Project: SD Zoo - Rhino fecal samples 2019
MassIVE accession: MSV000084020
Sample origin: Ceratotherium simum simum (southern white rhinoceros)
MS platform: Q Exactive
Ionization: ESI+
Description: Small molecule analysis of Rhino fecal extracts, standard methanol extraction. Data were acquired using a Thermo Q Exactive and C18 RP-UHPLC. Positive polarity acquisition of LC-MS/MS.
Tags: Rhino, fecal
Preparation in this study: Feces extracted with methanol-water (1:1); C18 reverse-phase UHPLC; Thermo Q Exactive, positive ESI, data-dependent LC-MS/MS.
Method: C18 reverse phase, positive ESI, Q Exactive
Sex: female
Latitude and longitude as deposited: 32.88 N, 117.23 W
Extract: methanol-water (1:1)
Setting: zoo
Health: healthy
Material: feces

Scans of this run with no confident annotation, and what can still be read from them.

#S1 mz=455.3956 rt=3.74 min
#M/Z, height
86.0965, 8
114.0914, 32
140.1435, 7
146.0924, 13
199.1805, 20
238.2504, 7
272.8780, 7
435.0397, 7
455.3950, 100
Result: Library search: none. Ranked ion formulas (unconfirmed): C25H51N4O3+, score 0.65. Top candidate: [M+H]+ of C25H50N4O3. Under C25H51N4O3+: peaks explained: 199.1805 C11H23N2O+, 146.0924 C5H12N3O2+, 140.1435 C9H18N+, 114.0914 C6H12NO+, 86.0965 C5H12N+.

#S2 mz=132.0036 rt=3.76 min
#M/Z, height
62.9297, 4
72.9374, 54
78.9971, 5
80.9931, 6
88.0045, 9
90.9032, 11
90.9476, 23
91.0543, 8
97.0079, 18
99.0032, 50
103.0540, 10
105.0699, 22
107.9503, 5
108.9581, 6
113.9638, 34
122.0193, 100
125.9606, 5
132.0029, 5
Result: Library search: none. No formula scored well.

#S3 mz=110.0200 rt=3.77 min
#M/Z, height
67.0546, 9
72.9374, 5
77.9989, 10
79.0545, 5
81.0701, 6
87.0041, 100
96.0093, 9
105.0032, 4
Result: Probably not a sample metabolite as such: magnesium adduct ion, MgC2H4N3O+. A better scan would help confirm this.

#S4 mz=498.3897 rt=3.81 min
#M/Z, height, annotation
72.0810, 6, C4H10N+
86.0965, 17, C5H12N+
114.0914, 38, C6H12NO+
140.1434, 9, C9H18N+
199.1800, 15, C11H23N2O+
439.3531, 6, C25H47N2O4+ (C2H5NO lost)
498.3900, 100, C27H52N3O5+ (precursor)
Result: Tentative composition C27H52N3O5+. A better scan would help confirm this.

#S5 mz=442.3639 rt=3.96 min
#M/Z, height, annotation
69.0703, 2, C5H9+
72.0447, 2, C3H6NO+
72.0812, 5, C4H10N+
84.0807, 1, C5H10N+
86.0965, 12, C5H12N+
114.0913, 25, C6H12NO+
115.0948, 2, 
140.1434, 8, C9H18N+
142.8556, 1, 
183.7887, 1, 
198.2413, 1, 
199.1800, 11, C11H23N2O+
216.2069, 2, C11H26N3O+
226.1799, 2, C13H24NO2+
262.0448, 1, 
383.3268, 7, C22H43N2O3+ (C2H5NO lost)
442.3641, 100, C24H48N3O4+ (precursor)
Result: Ion C24H48N3O4+, likely [M+H]+ of C24H47N3O4; structure open. Likely class: Fatty Acyls. A better scan would help confirm this.
Possible structures for C24H47N3O4 [M+H]+ (probability): CC(=O)NCCCCNCCCCNC(=O)CCCCCCCCCCCCC(=O)O (in silico): 0.13 | not listed: 0.87

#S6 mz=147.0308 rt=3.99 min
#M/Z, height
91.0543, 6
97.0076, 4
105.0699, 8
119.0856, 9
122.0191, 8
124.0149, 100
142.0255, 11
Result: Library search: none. No formula scored well.

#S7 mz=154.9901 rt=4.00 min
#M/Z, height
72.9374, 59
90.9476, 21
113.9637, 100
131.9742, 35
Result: Likely inorganic or metal-containing ion.

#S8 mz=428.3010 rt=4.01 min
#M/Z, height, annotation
58.9683, 4, 
98.0968, 6, C6H12N+
118.0862, 100, C5H12NO2+
126.0913, 16, C7H12NO+
144.1019, 50, C7H14NO2+
242.1745, 16, C13H24NO3+
298.2372, 47, C17H32NO3+
320.2787, 5, C17H38NO4+
356.2439, 14, C19H34NO5+ (C4H8O lost)
411.3197, 17, 
428.2997, 18, C23H42NO6+ (precursor)
Result: Tentative composition C23H42NO6+. A better scan would help confirm this.

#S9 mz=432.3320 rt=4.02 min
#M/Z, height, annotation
118.0863, 100, C5H12NO2+
133.0652, 4, C9H9O+
256.8599, 4, 
354.2215, 4, 
383.0361, 4, 
411.1341, 4, 
432.3321, 10, C23H46NO6+ (precursor)
Result: Tentative composition C23H46NO6+. Another ion of the same compound would help confirm this.

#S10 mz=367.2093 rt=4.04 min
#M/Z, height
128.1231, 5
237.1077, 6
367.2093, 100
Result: Ion formula C18H32NaO6+; adduct and structure open. A better scan would help confirm this.

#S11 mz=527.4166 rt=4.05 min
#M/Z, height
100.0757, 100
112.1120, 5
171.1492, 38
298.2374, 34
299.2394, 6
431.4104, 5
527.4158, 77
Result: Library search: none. Ranked ion formulas (unconfirmed): C28H55N4O5+, score 0.69. Top candidate: [M+H]+ of C28H54N4O5. Under C28H55N4O5+: assigned ions: 298.2374 C17H32NO3+, 171.1492 C9H19N2O+, 112.1120 C7H14N+, 100.0757 C5H10NO+.

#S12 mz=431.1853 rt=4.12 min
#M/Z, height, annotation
86.0964, 7, 
105.0696, 5, C8H9+
107.0491, 11, C7H7O+
118.0862, 63, 
119.0893, 5, 
123.0414, 5, 
133.0648, 100, C9H9O+
134.0681, 6, 
145.0650, 13, C10H9O+
171.0806, 10, C12H11O+
187.0759, 5, C12H11O2+
239.1074, 15, C16H15O2+
275.1066, 8, C19H15O2+
281.1186, 7, 
319.1323, 5, C21H19O3+
337.1436, 5, C21H21O4+ (C6H6O lost)
413.1751, 11, C27H25O4+ (H2O lost)
Result: Ion formula C27H27O5+; adduct and structure open. A better scan would help confirm this.

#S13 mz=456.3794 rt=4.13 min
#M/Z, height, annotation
61.9818, 1, 
69.0702, 2, C5H9+
72.0446, 2, C3H6NO+
72.0810, 5, C4H10N+
86.0965, 12, C5H12N+
114.0914, 23, C6H12NO+
140.1432, 7, C9H18N+
199.1806, 15, C11H23N2O+
204.1743, 2, C14H22N+
216.2072, 2, C11H26N3O+
397.3427, 5, C23H45N2O3+ (C2H5NO lost)
414.9532, 1, 
456.3795, 100, C25H50N3O4+ (precursor)
Result: Ion C25H50N3O4+, likely [M+H]+ of C25H49N3O4; structure open.
Possible structures for C25H49N3O4 [M+H]+ (probability): CC(=O)NCCCCNCCCCCNC(=O)CCCCCCCCCCCCC(=O)O (in silico): 0.21 | not listed: 0.79

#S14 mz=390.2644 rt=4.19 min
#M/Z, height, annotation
52.9769, 1, 
55.0547, 3, C4H7+
82.9302, 1, 
101.0595, 4, C5H9O2+
108.0397, 1, 
138.1333, 1, 
149.0231, 2, C8H5O3+
211.1178, 1, 
215.0048, 1, 
260.7056, 2, 
272.2010, 22, C18H26NO+
273.2037, 2, 
290.2115, 12, C18H28NO2+
309.9556, 1, 
390.2639, 100, C23H36NO4+ (precursor)
Result: Ion formula C23H36NO4+; adduct and structure open. A better scan would help confirm this.

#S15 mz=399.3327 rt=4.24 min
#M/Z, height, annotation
64.9778, 5, 
72.0809, 7, C4H10N+
114.1027, 6, C5H12N3+
115.0865, 6, C5H11N2O+
185.0917, 4, C8H13N2O3+
209.8194, 4, 
230.2468, 4, 
312.2522, 22, 
335.9323, 4, 
336.2635, 7, 
399.3318, 100, C21H43N4O3+ (precursor)
Result: Ion C21H43N4O3+, likely [M+H]+ of C21H42N4O3; structure open. A better scan would help confirm this.

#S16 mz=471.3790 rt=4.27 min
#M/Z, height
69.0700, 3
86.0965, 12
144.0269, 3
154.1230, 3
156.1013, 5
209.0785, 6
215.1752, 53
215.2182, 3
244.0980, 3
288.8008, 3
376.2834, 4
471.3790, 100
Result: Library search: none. Ranked ion formulas (unconfirmed): C26H51N2O5+, score 0.50. Low-mass fragments fit 154.1230 C9H16NO+, 86.0965 C5H12N+, 69.0700 C5H9+.
